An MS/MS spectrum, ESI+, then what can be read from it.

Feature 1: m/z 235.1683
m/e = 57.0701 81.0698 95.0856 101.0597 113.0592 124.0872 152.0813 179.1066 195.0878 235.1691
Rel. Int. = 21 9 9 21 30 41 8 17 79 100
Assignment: Tentative composition C15H23O2+. Retention 577 s.

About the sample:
Source given for the study: built environment
MS platform: Q Exactive
Preparation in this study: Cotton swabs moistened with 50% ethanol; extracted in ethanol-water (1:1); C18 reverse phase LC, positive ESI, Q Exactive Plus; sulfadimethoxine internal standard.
Setting: research building
Surface location: 1st floor directory by grand staircase
Material: plastic surface swab
Extract: 50% ethanol
Method: C18 positive ESI Q Exactive Plus
Project: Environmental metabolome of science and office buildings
